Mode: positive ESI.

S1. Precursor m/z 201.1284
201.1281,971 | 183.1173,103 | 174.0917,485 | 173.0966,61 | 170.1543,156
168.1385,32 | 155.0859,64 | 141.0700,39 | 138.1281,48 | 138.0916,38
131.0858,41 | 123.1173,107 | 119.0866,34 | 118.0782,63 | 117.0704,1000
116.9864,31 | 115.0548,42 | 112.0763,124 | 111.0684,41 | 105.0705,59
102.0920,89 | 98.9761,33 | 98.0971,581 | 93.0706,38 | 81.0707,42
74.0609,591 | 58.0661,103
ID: Best ion formula, uncertain: C14H17O+. Observed at 1.9 min.

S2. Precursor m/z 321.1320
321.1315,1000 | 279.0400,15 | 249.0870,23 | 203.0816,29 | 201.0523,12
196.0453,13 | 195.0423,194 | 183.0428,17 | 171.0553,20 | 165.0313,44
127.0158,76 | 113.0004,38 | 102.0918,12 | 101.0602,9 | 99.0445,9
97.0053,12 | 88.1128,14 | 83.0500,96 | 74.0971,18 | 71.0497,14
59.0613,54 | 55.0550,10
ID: By mass alone: 88.1128 C5H14N+, 74.0971 C4H12N+, 59.0613 C2H7N2+, 55.0550 C4H7+. Observed at 1.8 min.

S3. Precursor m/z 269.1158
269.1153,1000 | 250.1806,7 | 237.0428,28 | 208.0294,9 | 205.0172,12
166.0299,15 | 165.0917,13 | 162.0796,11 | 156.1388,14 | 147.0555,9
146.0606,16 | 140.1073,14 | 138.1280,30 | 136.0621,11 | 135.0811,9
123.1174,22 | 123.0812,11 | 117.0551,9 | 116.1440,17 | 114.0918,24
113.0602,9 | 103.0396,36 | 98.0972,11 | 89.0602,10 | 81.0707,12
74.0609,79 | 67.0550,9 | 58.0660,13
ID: By mass alone: 123.1174 C9H15+, 117.0551 C5H9O3+, 116.1440 C7H18N+, 103.0396 C4H7O3+, 98.0972 C6H12N+, 89.0602 C4H9O2+, 81.0707 C6H9+, 74.0609 C3H8NO+, 67.0550 C5H7+, 58.0660 C3H8N+. Observed at 1.8 min.

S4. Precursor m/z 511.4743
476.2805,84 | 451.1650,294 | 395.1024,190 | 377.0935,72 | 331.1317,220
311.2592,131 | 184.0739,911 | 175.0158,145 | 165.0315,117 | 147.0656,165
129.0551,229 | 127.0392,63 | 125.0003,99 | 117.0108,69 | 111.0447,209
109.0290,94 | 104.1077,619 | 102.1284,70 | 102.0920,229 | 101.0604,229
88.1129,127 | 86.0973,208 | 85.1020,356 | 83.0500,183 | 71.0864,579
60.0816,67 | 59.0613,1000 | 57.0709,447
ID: By mass alone: 104.1077 C5H14NO+, 102.1284 C6H16N+, 88.1129 C5H14N+, 86.0973 C5H12N+, 85.1020 C6H13+, 71.0864 C5H11+, 60.0816 C3H10N+, 59.0613 C2H7N2+, 57.0709 C4H9+. Possible markers: 104.1077 (choline). Observed at 2.0 min.

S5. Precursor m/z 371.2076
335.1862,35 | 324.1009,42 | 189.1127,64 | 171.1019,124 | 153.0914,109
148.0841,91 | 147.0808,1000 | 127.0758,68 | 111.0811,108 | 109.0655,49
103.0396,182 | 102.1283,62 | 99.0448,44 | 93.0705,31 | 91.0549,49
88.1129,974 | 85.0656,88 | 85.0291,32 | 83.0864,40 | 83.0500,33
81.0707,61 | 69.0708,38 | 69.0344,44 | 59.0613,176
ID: Candidate ion formulas, none certain: C20H27N4O3+ (97% of fragment height); C18H32N2O4P+ (97% of fragment height). The first would be C20H26N4O3 as [M+H]+. Under C20H27N4O3+: fragment formulas: 171.1019 C9H15O3+, 153.0914 C9H13O2+, 147.0808 C10H11O+, 127.0758 C7H11O2+, 111.0811 C7H11O+, 109.0655 C7H9O+, 103.0396 C4H7O3+, 102.1283 C6H16N+, 99.0448 C5H7O2+, 91.0549 C7H7+, 88.1129 C5H14N+, 85.0656 C5H9O+, 83.0864 C6H11+, 81.0707 C6H9+, 69.0344 C4H5O+, 59.0613 C2H7N2+. Observed at 1.9 min.

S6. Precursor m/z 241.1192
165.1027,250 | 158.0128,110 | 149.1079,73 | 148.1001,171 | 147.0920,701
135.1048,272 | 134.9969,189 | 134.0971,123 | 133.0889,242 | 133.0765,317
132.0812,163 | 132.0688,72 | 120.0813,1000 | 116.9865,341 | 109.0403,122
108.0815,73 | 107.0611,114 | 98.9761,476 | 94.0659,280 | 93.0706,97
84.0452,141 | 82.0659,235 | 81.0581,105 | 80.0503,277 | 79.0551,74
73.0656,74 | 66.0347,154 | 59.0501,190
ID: By mass alone: 134.0971 C9H12N+, 108.0815 C7H10N+, 94.0659 C6H8N+, 93.0706 C7H9+, 84.0452 C4H6NO+, 82.0659 C5H8N+, 80.0503 C5H6N+, 79.0551 C6H7+, 66.0347 C4H4N+, 59.0501 C3H7O+. Observed at 1.9 min.

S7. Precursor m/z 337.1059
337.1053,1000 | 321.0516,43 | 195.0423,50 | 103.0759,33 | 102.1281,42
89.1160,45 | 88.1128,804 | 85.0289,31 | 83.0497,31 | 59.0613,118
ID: Best ion formula, uncertain: C15H22KO6+. This ion alone may not settle the call. Observed at 1.8 min.

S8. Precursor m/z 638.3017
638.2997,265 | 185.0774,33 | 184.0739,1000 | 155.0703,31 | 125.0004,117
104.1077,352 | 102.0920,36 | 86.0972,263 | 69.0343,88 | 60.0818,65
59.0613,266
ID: By mass alone: 104.1077 C5H14NO+, 86.0972 C5H12N+, 60.0818 C3H10N+, 59.0613 C2H7N2+. Possible markers: 104.1077 (choline). Observed at 1.9 min.

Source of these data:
Organism or sample type: Homo sapiens
Mass spectrometer: Q-Exactive
Preparation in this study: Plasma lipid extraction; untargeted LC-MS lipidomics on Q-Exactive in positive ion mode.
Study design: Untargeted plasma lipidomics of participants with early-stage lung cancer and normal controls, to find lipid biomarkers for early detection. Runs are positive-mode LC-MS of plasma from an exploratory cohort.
Clinical group: normal control
Method: positive mode LC-MS, Q-Exactive
Material: plasma
Dataset: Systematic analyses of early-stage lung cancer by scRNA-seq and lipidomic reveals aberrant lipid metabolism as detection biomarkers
